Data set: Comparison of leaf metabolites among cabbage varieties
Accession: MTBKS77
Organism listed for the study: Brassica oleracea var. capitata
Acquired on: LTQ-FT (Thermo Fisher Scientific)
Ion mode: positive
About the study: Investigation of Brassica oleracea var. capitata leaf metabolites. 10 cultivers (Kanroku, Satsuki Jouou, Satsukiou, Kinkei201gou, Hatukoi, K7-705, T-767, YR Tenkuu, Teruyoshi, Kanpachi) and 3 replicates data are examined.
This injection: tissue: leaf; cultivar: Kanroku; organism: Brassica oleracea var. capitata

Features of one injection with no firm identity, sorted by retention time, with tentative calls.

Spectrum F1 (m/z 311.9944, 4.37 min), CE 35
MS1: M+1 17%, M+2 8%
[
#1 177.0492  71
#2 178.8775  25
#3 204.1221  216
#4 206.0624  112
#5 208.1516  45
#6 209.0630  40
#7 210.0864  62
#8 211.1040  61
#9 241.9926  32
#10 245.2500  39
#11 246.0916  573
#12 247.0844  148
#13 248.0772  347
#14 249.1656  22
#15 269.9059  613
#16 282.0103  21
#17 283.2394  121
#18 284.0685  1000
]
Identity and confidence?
Reads as metal adduct ion. This scan alone may not settle the call. (p = 0.68)

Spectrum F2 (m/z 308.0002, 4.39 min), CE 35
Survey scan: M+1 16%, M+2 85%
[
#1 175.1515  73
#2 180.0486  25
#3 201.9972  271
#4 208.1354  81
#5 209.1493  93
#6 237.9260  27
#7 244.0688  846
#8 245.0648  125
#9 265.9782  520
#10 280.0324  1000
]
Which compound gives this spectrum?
Reads as inorganic or metal-containing ion. This scan alone may not settle the call. (p = 0.78)

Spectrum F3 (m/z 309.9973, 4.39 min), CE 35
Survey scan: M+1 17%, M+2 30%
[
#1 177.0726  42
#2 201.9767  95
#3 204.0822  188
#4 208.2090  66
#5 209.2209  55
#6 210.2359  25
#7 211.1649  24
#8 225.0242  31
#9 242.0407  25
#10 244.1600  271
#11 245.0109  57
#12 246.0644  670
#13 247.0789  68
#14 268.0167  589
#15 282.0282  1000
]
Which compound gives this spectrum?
Reads as inorganic or metal-containing ion. This scan alone may not settle the call. (p = 0.78)

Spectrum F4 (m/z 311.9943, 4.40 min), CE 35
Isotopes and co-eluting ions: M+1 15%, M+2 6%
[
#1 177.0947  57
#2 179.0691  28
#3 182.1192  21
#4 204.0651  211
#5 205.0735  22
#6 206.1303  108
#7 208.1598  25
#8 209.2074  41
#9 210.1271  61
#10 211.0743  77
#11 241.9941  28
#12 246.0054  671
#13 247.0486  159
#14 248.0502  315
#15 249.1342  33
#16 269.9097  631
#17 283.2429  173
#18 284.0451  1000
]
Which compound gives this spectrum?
Reads as metal adduct ion. This scan alone may not settle the call. (p = 0.68)

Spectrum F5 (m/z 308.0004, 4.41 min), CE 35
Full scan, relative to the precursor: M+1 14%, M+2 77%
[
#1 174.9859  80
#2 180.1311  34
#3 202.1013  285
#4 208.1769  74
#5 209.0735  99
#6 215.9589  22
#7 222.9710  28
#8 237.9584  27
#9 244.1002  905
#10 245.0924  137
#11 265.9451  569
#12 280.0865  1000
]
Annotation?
Reads as inorganic or metal-containing ion. This scan alone may not settle the call. (p = 0.78)

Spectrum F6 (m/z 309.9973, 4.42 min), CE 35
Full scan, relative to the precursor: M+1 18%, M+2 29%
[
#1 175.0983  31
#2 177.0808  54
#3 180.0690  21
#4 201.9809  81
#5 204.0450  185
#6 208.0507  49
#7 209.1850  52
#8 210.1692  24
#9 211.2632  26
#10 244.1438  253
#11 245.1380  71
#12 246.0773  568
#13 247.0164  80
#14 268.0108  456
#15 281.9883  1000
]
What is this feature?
Reads as inorganic or metal-containing ion. This scan alone may not settle the call. (p = 0.78)

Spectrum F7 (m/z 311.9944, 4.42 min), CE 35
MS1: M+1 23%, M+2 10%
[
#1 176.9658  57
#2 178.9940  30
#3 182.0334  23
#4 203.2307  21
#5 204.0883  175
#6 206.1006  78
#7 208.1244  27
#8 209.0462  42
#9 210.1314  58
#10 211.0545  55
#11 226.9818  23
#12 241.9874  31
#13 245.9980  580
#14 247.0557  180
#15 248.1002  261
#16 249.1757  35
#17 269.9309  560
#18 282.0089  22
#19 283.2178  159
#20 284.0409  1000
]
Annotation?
Reads as metal adduct ion. This scan alone may not settle the call. (p = 0.69)

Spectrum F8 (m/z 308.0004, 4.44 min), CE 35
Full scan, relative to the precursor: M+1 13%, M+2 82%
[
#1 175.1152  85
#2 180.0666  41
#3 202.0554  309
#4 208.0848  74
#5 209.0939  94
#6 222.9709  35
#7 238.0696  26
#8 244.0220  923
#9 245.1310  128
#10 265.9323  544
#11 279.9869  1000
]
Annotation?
Reads as inorganic or metal-containing ion. This scan alone may not settle the call. (p = 0.78)
